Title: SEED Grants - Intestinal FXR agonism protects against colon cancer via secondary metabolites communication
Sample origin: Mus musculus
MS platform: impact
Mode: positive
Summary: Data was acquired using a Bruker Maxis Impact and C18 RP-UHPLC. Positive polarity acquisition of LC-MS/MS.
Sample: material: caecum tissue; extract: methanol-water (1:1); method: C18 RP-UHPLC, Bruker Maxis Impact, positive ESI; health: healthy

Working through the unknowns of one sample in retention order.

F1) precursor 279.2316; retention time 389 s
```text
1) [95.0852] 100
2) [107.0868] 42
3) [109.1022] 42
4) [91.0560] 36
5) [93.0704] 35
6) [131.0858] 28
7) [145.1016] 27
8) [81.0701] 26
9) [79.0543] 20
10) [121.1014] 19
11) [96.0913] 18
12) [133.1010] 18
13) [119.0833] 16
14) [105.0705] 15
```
Ion formula C18H31O2+; adduct and structure open. This scan alone may not settle the call. Confidence 0.98.
Annotated peaks: 145.1016: C11H13+ (C7H18O2 lost); 133.1010: C10H13+ (C8H18O2 lost); 131.0858: C10H11+ (C8H20O2 lost); 121.1014: C9H13+ (C9H18O2 lost); 105.0705: C8H9+ (C10H22O2 lost); 95.0852: C7H11+ (C11H20O2 lost); 93.0704: C7H9+ (C11H22O2 lost); 81.0701: C6H9+ (C12H22O2 lost); 79.0543: C6H7+

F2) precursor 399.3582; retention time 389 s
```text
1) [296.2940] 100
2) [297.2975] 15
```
Likely pendecamaine, CCCCCCCCCCCCCCCC(=O)NCCC[N+](C)(C)CC(=O)[O-] or a close isomer (C23H46N2O3, [M+H]+). Likely class: Carboxylic acids and derivatives. Confidence 0.80.
Structure candidates for C23H46N2O3 [M+H]+, most likely first: pendecamaine, CCCCCCCCCCCCCCCC(=O)NCCC[N+](C)(C)CC(=O)[O-], p=80%; none of these, p=20%
Annotated peaks: 296.2940: C19H38NO+ (C4H9NO2 lost)

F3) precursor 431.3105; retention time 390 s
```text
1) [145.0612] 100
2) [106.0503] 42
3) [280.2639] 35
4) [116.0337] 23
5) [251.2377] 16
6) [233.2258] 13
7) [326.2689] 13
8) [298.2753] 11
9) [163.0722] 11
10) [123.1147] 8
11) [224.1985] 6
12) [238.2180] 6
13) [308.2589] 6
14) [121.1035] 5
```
Best ion formula, uncertain: C22H43N2O6+. This scan alone may not settle the call. Confidence 0.76.
Annotated peaks: 326.2689: C19H36NO3+ (C3H7NO3 lost); 233.2258: C17H29+ (C5H14N2O6 lost); 145.0612: C5H9N2O3+; 116.0337: C4H6NO3+; 106.0503: C3H8NO3+

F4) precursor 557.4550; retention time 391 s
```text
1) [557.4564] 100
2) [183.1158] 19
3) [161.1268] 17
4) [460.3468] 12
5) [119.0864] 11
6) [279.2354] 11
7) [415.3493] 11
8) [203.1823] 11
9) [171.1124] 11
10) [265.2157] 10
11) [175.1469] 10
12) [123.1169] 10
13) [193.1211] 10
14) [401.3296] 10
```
Best ion formula, uncertain: C36H61O4+. This scan alone may not settle the call.

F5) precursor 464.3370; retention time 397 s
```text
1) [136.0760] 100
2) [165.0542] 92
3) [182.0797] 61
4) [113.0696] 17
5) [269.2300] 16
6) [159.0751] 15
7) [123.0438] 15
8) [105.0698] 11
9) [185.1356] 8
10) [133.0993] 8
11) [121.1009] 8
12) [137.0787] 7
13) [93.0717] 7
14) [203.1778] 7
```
Ion C27H46NO5+, likely [M+H]+ of C27H45NO5; structure open. This scan alone may not settle the call. Confidence 0.71.
Annotated peaks: 165.0542: C9H9O3+; 136.0760: C8H10NO+; 123.0438: C7H7O2+; 121.1009: C9H13+; 105.0698: C8H9+

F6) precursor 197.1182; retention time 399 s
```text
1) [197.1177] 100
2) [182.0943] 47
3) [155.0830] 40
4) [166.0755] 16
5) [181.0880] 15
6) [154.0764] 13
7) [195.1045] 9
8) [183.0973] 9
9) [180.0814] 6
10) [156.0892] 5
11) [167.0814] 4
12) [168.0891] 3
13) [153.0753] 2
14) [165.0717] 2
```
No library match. Formula: undetermined. Losses from the precursor: CH5N to 166.0755.

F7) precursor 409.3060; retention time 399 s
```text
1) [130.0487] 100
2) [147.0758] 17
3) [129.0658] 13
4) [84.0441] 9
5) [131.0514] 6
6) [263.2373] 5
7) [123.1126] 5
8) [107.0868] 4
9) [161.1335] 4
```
Ion C23H41N2O4+, likely [M+H]+ of C23H40N2O4; structure open. Likely class: Carboxylic acids and derivatives. This scan alone may not settle the call. Confidence 0.83.
Annotated peaks: 263.2373: C18H31O+ (C5H10N2O3 lost); 147.0758: C5H11N2O3+; 130.0487: C5H8NO3+; 129.0658: C5H9N2O2+; 84.0441: C4H6NO+

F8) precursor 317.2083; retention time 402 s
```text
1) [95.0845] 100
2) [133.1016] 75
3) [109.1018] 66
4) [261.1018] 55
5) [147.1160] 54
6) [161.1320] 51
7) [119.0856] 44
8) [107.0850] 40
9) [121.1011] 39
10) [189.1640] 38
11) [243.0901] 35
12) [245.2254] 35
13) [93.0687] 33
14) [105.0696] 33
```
Tentatively the lipid FA 18:3;O (C18H30O3, [M+Na]+). Another ion of the same compound would help confirm this. Confidence 0.52.
Annotated peaks: 189.1640: C14H21+ (C4H9NaO3 lost); 161.1320: C12H17+ (C6H13NaO3 lost); 147.1160: C11H15+ (C7H15NaO3 lost); 133.1016: C10H13+ (C8H17NaO3 lost); 121.1011: C9H13+ (C9H17NaO3 lost); 119.0856: C9H11+ (C9H19NaO3 lost); 109.1018: C8H13+; 107.0850: C8H11+; 105.0696: C8H9+; 95.0845: C7H11+; 93.0687: C7H9+

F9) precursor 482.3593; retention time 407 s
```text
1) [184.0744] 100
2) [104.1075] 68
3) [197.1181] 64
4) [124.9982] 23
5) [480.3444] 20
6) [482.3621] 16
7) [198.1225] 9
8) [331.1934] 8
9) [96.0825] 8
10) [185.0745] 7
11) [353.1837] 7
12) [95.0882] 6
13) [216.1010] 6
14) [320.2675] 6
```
Ion formula C24H53NO6P+; adduct and structure open. This scan alone may not settle the call.

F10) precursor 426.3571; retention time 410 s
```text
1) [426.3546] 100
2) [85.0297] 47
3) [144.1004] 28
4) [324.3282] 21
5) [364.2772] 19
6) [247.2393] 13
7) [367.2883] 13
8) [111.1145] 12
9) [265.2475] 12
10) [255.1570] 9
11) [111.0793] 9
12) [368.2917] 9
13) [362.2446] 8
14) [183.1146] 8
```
Ion formula C25H48NO4+; adduct and structure open. This scan alone may not settle the call.

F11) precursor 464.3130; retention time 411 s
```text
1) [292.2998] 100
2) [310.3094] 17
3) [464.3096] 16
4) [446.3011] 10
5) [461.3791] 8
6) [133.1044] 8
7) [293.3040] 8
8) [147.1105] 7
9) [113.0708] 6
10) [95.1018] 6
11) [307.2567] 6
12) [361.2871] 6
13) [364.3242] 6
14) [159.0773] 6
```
Tentatively the lipid LPE O-18:2 (C23H46NO6P, [M+H]+). Confidence 0.61.
Annotated peaks: 464.3096: C23H47NO6P+ (precursor); 446.3011: C23H45NO5P+ (H2O lost); 310.3094: C20H40NO+ (C3H7O5P lost); 292.2998: C20H38N+ (C3H9O6P lost)

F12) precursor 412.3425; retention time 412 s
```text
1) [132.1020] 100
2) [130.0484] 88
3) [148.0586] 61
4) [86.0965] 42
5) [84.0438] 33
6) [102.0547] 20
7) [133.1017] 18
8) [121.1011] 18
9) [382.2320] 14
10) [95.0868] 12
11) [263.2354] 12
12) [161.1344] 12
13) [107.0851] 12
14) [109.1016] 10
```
Ion formula C24H46NO4+; adduct and structure open. Likely class: Carboxylic acids and derivatives. This scan alone may not settle the call. Confidence 0.91.
Annotated peaks: 263.2354: C18H31O+ (C6H15NO3 lost); 133.1017: C10H13+; 132.1020: C6H14NO2+; 121.1011: C9H13+; 109.1016: C8H13+; 107.0851: C8H11+; 102.0547: C4H8NO2+; 86.0965: C5H12N+; 84.0438: C4H6NO+

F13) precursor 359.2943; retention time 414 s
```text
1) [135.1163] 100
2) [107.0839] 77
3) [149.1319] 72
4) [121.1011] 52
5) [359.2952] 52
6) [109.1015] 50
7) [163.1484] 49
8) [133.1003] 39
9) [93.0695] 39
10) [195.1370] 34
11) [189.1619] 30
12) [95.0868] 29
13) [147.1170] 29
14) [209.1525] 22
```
[M+H-H2O]+ of C24H40O3; best candidate, uncertain: Lithocholic acid, CC(CCC(=O)O)C1CCC2C3CCC4CC(O)CCC4(C)C3CCC12C. Likely class: Steroids and steroid derivatives. Confidence 0.59.
Structure candidates for C24H40O3 [M+H-H2O]+, most likely first: Lithocholic acid, CC(CCC(=O)O)C1CCC2C3CCC4CC(O)CCC4(C)C3CCC12C, p=59%; CC(CCC(=O)O)C1CCC2C3CCC4CCCC(O)C4(C)C3CCC12C, p=4%; 7alpha-Hydroxy-5beta-cholan-24-oic Acid, CC(CCC(=O)O)C1CCC2C3C(O)CC4CCCCC4(C)C3CCC12C, p=3%; none of these, p=34%
Annotated peaks: 359.2952: C24H39O2+ (precursor); 209.1525: C13H21O2+ (C11H18 lost); 195.1370: C12H19O2+ (C12H20 lost); 163.1484: C12H19+ (C12H20O2 lost); 149.1319: C11H17+; 147.1170: C11H15+; 135.1163: C10H15+; 133.1003: C10H13+; 121.1011: C9H13+; 109.1015: C8H13+; 93.0695: C7H9+

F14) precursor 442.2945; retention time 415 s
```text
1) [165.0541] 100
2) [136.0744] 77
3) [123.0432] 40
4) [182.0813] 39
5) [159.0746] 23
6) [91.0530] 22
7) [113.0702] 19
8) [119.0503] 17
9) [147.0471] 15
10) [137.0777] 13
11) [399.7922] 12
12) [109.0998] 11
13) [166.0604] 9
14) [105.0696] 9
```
Likely the lipid FA 18:3 amide of tyrosine (C27H39NO4, [M+H]+). This scan alone may not settle the call. Confidence 0.71.
Annotated peaks: 182.0813: C9H12NO3+; 165.0541: C9H9O3+; 136.0744: C8H10NO+; 123.0432: C7H7O2+; 105.0696: C8H9+; 91.0530: C7H7+

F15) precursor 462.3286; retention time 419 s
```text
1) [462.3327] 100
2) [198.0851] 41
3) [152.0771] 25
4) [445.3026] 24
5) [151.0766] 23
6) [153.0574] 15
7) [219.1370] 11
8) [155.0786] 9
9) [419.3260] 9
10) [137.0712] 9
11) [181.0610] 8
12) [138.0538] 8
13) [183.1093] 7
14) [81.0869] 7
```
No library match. Formula: undetermined.

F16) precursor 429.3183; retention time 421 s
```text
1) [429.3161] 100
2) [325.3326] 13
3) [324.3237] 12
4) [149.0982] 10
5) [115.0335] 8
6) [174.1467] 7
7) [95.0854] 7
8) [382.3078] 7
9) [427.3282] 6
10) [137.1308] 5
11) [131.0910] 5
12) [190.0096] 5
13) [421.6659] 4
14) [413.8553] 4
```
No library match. Formula: undetermined. Low-mass fragments fit 95.0854 C7H11+.

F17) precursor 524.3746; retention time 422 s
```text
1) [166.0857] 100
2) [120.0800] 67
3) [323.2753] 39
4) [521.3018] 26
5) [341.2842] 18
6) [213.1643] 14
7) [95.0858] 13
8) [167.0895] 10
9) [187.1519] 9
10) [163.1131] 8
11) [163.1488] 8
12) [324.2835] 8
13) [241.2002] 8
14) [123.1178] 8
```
Tentatively phenylalaninolithocholic acid, CC(CCC(=O)NC(Cc1ccccc1)C(=O)O)C1CCC2C3CCC4CC(O)CCC4(C)C3CCC12C or a related isomer (C33H49NO4, [M+H]+). This scan alone may not settle the call. Confidence 0.53.
Structure candidates for C33H49NO4 [M+H]+, most likely first: phenylalaninolithocholic acid, CC(CCC(=O)NC(Cc1ccccc1)C(=O)O)C1CCC2C3CCC4CC(O)CCC4(C)C3CCC12C, p=26%; COC(=O)C(NC(=O)CCC(C)C1CCC2C3CCC4CC(O)CCC4(C)C3CCC12C)c1ccccc1, p=3%; none of these, p=71%
Annotated peaks: 341.2842: C24H37O+ (C9H13NO3 lost); 166.0857: C9H12NO2+; 120.0800: C8H10N+; 95.0858: C7H11+

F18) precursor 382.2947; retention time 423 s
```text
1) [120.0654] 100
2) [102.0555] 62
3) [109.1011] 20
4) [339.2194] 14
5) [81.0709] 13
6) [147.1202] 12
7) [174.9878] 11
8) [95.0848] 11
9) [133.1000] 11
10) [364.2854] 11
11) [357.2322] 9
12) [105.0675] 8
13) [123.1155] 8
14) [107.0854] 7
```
Ion formula C22H40NO4+; adduct and structure open. This scan alone may not settle the call. Confidence 0.98.
Annotated peaks: 133.1000: C10H13+; 120.0654: C4H10NO3+; 109.1011: C8H13+; 107.0854: C8H11+; 102.0555: C4H8NO2+; 95.0848: C7H11+

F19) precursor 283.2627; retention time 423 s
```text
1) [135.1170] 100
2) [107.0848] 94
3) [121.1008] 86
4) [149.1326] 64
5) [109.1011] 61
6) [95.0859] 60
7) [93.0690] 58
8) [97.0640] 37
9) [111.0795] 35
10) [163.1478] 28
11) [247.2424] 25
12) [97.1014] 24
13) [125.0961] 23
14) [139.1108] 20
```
Ion C18H35O2+, likely [M+H]+ of C18H34O2; structure open. Likely class: Fatty Acyls. Confidence 0.87.
Annotated peaks: 247.2424: C18H31+ (2 H2O lost); 149.1326: C11H17+ (C7H18O2 lost); 139.1108: C9H15O+ (C9H20O lost); 135.1170: C10H15+ (C8H20O2 lost); 125.0961: C8H13O+ (C10H22O lost); 121.1008: C9H13+ (C9H22O2 lost); 111.0795: C7H11O+ (C11H24O lost); 109.1011: C8H13+ (C10H22O2 lost); 107.0848: C8H11+ (C10H24O2 lost); 97.1014: C7H13+ (C11H22O2 lost); 97.0640: C6H9O+ (C12H26O lost); 95.0859: C7H11+ (C11H24O2 lost); 93.0690: C7H9+ (C11H26O2 lost)

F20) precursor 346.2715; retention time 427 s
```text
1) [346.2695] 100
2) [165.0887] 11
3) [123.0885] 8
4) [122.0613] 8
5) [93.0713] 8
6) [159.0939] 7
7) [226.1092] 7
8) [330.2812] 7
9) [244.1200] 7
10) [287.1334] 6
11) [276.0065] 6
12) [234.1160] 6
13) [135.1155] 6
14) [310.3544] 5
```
Best ion formula, uncertain: C20H37NNaO2+. This scan alone may not settle the call.

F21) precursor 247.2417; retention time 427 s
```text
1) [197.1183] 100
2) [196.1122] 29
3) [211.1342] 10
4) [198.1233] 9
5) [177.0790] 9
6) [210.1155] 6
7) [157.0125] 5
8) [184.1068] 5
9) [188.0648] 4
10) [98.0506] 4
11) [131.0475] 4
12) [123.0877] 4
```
Ion formula C18H31+; adduct and structure open. Another ion of the same compound would help confirm this. Much of the strong signal is not assigned to this ion.

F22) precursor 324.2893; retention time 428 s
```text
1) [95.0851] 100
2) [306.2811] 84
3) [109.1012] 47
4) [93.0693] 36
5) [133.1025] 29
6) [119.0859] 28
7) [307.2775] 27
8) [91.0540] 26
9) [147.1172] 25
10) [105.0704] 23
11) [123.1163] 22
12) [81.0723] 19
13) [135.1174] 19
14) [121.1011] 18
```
Ion formula C20H38NO2+; adduct and structure open. This scan alone may not settle the call. Confidence 0.97.
Annotated peaks: 147.1172: C11H15+ (C9H23NO2 lost); 135.1174: C10H15+ (C10H23NO2 lost); 123.1163: C9H15+; 121.1011: C9H13+; 119.0859: C9H11+; 109.1012: C8H13+; 105.0704: C8H9+; 95.0851: C7H11+; 93.0693: C7H9+; 91.0540: C7H7+

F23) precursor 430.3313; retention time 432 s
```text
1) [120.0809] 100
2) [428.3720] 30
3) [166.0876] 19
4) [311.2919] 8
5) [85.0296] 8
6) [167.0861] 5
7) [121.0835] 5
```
Ion formula C27H44NO3+; adduct and structure open. This scan alone may not settle the call. Confidence 0.97.
Annotated peaks: 167.0861: C13H11+; 120.0809: C8H10N+

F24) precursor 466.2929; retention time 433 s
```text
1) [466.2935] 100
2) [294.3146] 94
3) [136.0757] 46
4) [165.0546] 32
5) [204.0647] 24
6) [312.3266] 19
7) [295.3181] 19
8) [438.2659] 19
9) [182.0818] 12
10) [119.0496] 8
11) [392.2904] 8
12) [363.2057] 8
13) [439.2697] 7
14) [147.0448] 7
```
Best ion formula, uncertain: C27H41NNaO4+.

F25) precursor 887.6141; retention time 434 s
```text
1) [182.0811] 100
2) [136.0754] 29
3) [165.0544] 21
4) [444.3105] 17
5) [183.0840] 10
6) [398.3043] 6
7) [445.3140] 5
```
Best ion formula, uncertain: C54H83N2O8+. Confidence 0.79.
Annotated peaks: 444.3105: C27H42NO4+; 398.3043: C26H40NO2+; 182.0811: C9H12NO3+; 165.0544: C9H9O3+; 136.0754: C8H10NO+

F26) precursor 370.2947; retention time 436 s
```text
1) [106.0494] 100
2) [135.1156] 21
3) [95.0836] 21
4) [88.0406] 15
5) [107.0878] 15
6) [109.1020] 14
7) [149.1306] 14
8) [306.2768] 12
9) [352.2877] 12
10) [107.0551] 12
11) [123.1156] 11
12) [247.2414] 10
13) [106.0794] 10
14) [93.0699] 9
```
Ion formula C21H40NO4+; adduct and structure open. Likely class: Carboxylic acids and derivatives. This scan alone may not settle the call. Confidence 0.98.
Annotated peaks: 247.2414: C18H31+ (C3H9NO4 lost); 135.1156: C10H15+; 123.1156: C9H15+; 106.0494: C3H8NO3+; 93.0699: C7H9+

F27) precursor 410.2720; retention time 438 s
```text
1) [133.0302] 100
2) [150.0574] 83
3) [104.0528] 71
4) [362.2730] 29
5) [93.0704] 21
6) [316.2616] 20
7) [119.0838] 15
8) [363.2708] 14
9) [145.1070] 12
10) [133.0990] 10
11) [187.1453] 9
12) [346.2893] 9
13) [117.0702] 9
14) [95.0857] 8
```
Ion formula C23H40NO3S+; adduct and structure open. Likely class: Carboxylic acids and derivatives. Confidence 1.00.
Annotated peaks: 316.2616: C21H34NO+ (C2H6O2S lost); 150.0574: C5H12NO2S+; 117.0702: C9H9+; 104.0528: C4H10NS+; 95.0857: C7H11+; 93.0704: C7H9+

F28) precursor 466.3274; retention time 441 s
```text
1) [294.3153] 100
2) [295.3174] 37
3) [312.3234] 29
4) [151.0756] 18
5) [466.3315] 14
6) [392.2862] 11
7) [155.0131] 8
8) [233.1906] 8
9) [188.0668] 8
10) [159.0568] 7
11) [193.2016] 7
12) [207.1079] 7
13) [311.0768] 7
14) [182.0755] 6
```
Ion C23H49NO6P+, likely [M+H]+ of C23H48NO6P; structure open. Likely class: Glycerophospholipids. This scan alone may not settle the call. Confidence 0.86.
Structure candidates for C23H48NO6P [M+H]+, most likely first: CCCCCCCCC=CCCCCCCCCNCCOP(=O)(O)OCC(O)CO (in silico), p=6%; CCCCCCCCC=CCCCCCCCCC(CN)OP(=O)(O)OCC(O)CO, p=4%; none of these, p=90%
Annotated peaks: 466.3315: C23H49NO6P+ (precursor); 294.3153: C20H40N+ (C3H9O6P lost); 188.0668: C4H15NO5P+; 151.0756: C9H11O2+

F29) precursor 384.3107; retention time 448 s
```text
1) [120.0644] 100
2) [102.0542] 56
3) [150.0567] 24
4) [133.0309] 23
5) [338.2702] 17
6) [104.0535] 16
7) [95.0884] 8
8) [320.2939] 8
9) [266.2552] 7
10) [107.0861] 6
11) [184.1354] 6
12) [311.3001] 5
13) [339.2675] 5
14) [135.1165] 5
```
Ion formula C22H42NO4+; adduct and structure open. This scan alone may not settle the call. Confidence 0.97.
Annotated peaks: 320.2939: C21H38NO+ (CH2O2 + H2O lost); 135.1165: C10H15+; 120.0644: C4H10NO3+; 107.0861: C8H11+; 102.0542: C4H8NO2+
